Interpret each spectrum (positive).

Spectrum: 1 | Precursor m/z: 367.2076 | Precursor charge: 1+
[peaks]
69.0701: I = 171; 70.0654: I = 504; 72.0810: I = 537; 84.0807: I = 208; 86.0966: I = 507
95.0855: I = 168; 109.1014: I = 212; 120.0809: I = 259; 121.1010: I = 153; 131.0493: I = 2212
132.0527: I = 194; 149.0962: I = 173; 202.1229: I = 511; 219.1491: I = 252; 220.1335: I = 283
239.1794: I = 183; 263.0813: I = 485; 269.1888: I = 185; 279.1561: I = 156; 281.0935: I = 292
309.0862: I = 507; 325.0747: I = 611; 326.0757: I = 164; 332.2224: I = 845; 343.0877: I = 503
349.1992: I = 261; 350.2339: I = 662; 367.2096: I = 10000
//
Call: By mass alone: 121.1010 C9H13+, 109.1014 C8H13+, 95.0855 C7H11+, 86.0966 C5H12N+, 84.0807 C5H10N+, 72.0810 C4H10N+, 70.0654 C4H8N+, 69.0701 C5H9+. Often a marker: 86.0966 (leucine or isoleucine immonium), 70.0654 (proline immonium); isomers are possible. Observed at 3.6 min.

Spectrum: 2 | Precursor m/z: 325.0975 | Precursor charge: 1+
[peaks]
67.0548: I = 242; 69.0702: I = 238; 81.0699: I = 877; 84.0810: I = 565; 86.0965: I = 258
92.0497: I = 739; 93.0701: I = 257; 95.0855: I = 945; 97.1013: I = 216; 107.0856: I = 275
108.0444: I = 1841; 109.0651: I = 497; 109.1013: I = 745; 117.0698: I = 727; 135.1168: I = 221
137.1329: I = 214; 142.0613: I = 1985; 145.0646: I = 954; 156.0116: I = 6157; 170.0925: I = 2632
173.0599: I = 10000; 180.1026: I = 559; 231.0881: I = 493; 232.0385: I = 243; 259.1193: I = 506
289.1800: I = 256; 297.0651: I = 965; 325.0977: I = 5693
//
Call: Likely formula C13H16N4O4S ([M+H]+, ion C13H17N4O4S+). Observed at 3.6 min.

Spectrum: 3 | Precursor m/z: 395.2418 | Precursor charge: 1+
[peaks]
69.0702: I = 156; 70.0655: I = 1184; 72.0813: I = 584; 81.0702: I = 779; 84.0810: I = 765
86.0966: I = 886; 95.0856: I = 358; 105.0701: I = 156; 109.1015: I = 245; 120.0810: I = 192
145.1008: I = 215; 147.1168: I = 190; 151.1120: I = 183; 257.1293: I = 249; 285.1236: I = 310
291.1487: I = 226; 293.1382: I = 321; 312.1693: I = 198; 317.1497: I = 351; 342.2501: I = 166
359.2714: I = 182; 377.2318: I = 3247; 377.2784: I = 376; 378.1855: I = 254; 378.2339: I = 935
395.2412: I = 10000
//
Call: Tentative formulas, best first: C21H32N4NaO2+, score 0.10. Mass differences fit H2O to 377.2318. By mass alone: 145.1008 C11H13+, 109.1015 C8H13+, 95.0856 C7H11+, 86.0966 C5H12N+, 84.0810 C5H10N+, 81.0702 C6H9+, 72.0813 C4H10N+, 70.0655 C4H8N+. Often a marker: 86.0966 (leucine or isoleucine immonium), 84.0810 (lysine or pipecolate immonium), 70.0655 (proline immonium); isomers are possible. Observed at 3.6 min.

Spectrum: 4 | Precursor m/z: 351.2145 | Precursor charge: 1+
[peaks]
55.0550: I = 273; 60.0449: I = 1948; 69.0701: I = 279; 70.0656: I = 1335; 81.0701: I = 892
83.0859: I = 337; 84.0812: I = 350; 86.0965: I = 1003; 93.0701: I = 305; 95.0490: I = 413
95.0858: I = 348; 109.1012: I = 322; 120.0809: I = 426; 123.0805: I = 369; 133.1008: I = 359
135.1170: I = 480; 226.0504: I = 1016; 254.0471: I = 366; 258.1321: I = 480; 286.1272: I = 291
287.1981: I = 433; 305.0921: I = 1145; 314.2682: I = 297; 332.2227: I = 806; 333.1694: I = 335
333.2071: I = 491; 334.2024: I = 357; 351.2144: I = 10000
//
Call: Mass differences fit CH2O2 + H2O to 287.1981. By mass alone: 135.1170 C10H15+, 133.1008 C10H13+, 95.0858 C7H11+, 86.0965 C5H12N+, 84.0812 C5H10N+, 81.0701 C6H9+, 70.0656 C4H8N+, 60.0449 C2H6NO+. Often a marker: 86.0965 (leucine or isoleucine immonium), 84.0812 (lysine or pipecolate immonium), 70.0656 (proline immonium); isomers are possible. Observed at 3.6 min.

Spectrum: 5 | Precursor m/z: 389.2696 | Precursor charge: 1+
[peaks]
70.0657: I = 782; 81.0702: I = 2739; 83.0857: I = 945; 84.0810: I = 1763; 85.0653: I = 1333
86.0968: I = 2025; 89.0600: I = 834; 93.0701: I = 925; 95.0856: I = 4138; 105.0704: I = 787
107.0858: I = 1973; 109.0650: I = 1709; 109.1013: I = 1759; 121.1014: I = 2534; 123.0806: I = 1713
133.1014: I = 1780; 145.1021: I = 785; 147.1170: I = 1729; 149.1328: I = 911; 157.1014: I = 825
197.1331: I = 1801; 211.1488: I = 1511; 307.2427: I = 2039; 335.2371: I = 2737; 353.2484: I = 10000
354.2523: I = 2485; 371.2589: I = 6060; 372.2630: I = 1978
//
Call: Mass differences fit H2O to 371.2589, 2 H2O to 353.2484, 3 H2O to 335.2371. By mass alone: 133.1014 C10H13+, 121.1014 C9H13+, 109.1013 C8H13+, 107.0858 C8H11+, 95.0856 C7H11+, 86.0968 C5H12N+, 84.0810 C5H10N+, 81.0702 C6H9+. Often a marker: 86.0968 (leucine or isoleucine immonium), 84.0810 (lysine or pipecolate immonium); isomers are possible. Observed at 3.6 min.

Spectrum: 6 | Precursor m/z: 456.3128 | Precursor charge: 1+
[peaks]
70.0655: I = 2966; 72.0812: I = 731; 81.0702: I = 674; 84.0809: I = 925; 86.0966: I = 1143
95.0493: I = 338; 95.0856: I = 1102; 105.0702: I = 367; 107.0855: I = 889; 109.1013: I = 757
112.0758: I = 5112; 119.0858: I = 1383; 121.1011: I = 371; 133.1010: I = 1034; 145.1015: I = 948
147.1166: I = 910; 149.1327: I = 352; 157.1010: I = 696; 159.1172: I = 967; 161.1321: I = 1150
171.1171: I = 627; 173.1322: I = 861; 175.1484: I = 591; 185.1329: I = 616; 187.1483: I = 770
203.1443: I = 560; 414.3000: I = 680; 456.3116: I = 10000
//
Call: Tentative formulas, best first: C28H42NO4+, score 0.45. By mass alone: 161.1321 C12H17+, 159.1172 C12H15+, 145.1015 C11H13+, 133.1010 C10H13+, 119.0858 C9H11+, 95.0856 C7H11+, 86.0966 C5H12N+, 70.0655 C4H8N+. Often a marker: 86.0966 (leucine or isoleucine immonium), 70.0655 (proline immonium); isomers are possible. Observed at 3.6 min.

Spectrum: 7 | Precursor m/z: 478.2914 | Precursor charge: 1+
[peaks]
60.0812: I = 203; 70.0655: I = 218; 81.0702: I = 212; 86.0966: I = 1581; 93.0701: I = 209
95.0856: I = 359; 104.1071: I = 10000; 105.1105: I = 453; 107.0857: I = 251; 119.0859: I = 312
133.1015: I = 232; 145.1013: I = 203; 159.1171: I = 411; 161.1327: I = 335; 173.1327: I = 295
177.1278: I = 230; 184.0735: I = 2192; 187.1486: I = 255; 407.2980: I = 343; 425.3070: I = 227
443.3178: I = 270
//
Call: Likely formula C23H44NO7P ([M+H]+, ion C23H45NO7P+). Observed at 3.6 min.

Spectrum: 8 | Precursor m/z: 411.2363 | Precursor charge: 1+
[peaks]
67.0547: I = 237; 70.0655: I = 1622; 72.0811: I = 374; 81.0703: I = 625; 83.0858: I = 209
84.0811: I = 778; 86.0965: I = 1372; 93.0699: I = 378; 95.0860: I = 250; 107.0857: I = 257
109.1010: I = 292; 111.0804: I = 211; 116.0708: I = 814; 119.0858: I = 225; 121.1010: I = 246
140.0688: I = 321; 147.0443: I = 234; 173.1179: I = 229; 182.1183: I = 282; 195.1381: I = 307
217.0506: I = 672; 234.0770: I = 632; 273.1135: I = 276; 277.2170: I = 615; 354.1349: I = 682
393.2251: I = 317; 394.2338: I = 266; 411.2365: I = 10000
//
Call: Mass differences fit H2O to 393.2251. By mass alone: 116.0708 C5H10NO2+, 109.1010 C8H13+, 93.0699 C7H9+, 86.0965 C5H12N+, 84.0811 C5H10N+, 81.0703 C6H9+, 72.0811 C4H10N+, 70.0655 C4H8N+. Often a marker: 86.0965 (leucine or isoleucine immonium), 84.0811 (lysine or pipecolate immonium), 70.0655 (proline immonium); isomers are possible. Observed at 3.6 min.

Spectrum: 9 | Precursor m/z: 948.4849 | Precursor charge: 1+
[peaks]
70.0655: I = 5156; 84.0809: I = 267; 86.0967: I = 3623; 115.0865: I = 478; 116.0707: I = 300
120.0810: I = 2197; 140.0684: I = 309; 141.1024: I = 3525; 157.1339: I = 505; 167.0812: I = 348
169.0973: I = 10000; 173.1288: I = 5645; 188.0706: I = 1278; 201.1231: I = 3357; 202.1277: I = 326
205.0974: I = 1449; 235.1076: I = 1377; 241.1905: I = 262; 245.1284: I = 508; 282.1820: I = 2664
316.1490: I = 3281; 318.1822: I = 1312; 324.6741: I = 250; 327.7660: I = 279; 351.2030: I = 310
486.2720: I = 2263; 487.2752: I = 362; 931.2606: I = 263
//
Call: Tentative composition C47H66N9O12+. Observed at 3.6 min.

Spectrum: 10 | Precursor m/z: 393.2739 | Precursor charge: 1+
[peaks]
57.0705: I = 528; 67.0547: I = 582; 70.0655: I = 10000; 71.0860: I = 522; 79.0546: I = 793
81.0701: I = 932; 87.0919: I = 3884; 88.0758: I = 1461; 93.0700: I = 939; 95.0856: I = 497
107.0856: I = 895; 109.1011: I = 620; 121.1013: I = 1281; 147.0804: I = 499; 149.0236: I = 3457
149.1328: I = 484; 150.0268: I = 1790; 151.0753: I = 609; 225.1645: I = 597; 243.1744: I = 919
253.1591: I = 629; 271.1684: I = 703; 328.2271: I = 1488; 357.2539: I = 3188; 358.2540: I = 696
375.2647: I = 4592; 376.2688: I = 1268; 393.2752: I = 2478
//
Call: Likely formula C22H36N2O4 ([M+H]+, ion C22H37N2O4+). Observed at 3.6 min.

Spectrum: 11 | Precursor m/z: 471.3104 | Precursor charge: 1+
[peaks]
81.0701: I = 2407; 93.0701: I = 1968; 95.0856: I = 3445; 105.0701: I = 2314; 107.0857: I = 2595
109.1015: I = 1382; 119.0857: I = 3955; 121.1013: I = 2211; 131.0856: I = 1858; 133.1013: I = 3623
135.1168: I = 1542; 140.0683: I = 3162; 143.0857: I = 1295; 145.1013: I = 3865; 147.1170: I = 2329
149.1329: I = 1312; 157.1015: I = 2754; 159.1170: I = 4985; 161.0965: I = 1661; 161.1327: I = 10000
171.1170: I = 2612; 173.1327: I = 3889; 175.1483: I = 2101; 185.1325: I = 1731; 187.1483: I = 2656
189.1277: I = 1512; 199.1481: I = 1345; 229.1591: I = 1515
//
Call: Likely formula C29H42O5 ([M+H]+, ion C29H43O5+). Observed at 3.6 min.

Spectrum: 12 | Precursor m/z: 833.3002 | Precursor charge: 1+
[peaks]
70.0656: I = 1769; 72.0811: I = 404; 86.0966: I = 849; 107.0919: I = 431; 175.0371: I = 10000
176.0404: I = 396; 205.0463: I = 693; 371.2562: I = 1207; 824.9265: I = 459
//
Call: By mass alone: 86.0966 C5H12N+, 70.0656 C4H8N+. Often a marker: 70.0656 (proline immonium); isomers are possible. Observed at 3.6 min.

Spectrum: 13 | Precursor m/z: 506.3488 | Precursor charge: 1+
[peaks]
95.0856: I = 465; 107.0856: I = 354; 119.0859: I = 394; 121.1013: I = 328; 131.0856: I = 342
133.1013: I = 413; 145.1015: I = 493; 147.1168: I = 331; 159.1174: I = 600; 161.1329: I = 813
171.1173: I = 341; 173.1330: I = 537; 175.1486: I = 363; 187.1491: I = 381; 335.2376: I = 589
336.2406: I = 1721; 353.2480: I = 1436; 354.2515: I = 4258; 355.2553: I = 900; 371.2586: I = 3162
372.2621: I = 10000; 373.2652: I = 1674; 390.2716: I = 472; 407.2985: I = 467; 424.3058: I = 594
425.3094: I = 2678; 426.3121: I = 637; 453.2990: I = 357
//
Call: The ion is C29H48NO6+. This scan alone may not settle the call. Some main peaks are unassigned, so the spectrum may be mixed. Observed at 3.6 min.

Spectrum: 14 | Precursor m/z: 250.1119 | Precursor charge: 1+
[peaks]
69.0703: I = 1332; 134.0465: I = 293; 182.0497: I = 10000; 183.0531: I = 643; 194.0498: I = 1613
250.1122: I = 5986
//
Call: [M+H]+ of C11H15N5S; best candidate, uncertain: N-(3-methylbut-2-enyl)-2-methylsulfanyl-7H-purin-6-amine, CSc1nc(NCC=C(C)C)c2[nH]cnc2n1. Observed at 3.6 min.
Structure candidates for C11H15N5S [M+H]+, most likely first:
  N-(3-methylbut-2-enyl)-2-methylsulfanyl-7H-purin-6-amine, CSc1nc(NCC=C(C)C)c2[nH]cnc2n1, p=0.62
  none of these, p=0.38

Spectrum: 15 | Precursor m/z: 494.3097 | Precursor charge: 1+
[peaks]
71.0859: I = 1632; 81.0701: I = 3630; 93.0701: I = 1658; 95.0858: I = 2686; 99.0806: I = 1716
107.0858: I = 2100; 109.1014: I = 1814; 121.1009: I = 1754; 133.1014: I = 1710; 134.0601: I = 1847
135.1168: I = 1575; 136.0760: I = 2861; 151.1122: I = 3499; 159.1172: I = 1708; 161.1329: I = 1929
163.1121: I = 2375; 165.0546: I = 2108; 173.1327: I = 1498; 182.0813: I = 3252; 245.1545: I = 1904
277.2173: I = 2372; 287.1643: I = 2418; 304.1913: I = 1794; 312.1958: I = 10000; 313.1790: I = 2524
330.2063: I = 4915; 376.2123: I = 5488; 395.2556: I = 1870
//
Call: Likely formula C27H43NO7 ([M+H]+, ion C27H44NO7+). Observed at 3.6 min.

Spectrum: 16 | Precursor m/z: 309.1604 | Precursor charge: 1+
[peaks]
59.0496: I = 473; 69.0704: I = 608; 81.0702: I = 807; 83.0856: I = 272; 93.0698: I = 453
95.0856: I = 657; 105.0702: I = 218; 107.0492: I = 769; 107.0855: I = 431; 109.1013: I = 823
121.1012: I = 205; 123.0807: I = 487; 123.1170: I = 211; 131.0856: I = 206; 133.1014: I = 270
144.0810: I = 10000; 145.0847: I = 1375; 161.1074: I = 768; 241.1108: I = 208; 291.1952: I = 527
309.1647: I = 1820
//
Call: Likely formula C19H20N2O2 ([M+H]+, ion C19H21N2O2+). Observed at 3.6 min.

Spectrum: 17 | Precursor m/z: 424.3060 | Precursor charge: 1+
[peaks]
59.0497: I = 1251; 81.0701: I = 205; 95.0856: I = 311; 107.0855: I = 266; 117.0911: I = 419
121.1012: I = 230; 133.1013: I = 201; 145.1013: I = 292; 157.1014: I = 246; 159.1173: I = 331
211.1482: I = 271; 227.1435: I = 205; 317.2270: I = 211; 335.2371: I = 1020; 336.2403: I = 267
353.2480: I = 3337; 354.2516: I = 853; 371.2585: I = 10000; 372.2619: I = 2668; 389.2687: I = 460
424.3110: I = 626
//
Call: [M+NH4]+ of C24H38O5; probably 3-Dehydrocholic acid, CC(CCC(=O)O)C1CCC2C3C(O)CC4CC(=O)CCC4(C)C3CC(O)C12C or a near isomer. Observed at 3.7 min.
Structure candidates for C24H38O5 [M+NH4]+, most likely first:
  3-Dehydrocholic acid, CC(CCC(=O)O)C1CCC2C3C(O)CC4CC(=O)CCC4(C)C3CC(O)C12C, p=0.39
  none of these, p=0.61

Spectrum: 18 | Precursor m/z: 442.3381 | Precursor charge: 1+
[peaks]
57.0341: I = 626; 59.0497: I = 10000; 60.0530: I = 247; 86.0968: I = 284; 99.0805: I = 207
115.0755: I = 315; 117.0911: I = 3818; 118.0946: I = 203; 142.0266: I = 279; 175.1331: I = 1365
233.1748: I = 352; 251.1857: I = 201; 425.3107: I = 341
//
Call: Likely PPG (7), CC(O)COC(C)COC(C)COC(C)COC(C)COC(C)COC(C)CO (C21H44O8, [M+NH4]+). Observed at 3.7 min.
Structure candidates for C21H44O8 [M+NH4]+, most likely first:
  PPG (7), CC(O)COC(C)COC(C)COC(C)COC(C)COC(C)COC(C)CO, p=0.85
  CC(O)COCC(C)OCC(C)OCC(C)OCC(C)OCC(C)OCC(C)O, p=0.03
  none of these, p=0.12

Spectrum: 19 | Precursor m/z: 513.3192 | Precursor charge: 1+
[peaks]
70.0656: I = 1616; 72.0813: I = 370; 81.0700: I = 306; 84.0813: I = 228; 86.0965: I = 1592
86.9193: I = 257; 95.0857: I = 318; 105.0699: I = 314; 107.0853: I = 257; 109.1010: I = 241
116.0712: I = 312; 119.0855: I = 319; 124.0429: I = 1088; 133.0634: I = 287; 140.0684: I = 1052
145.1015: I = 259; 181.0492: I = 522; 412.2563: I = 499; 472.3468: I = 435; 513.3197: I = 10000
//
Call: By mass alone: 119.0855 C9H11+, 116.0712 C5H10NO2+, 105.0699 C8H9+, 95.0857 C7H11+, 86.0965 C5H12N+, 81.0700 C6H9+, 72.0813 C4H10N+, 70.0656 C4H8N+. Often a marker: 86.0965 (leucine or isoleucine immonium), 70.0656 (proline immonium); isomers are possible. Observed at 3.7 min.

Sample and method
Sample origin: Mus musculus
Instrument: Q Exactive
Sample: method: C18 UHPLC, Q Exactive, positive mode; strain: C57BL/6N; material: feces
Study: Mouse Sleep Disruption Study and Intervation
Tags: Sleep Disruption
Accession: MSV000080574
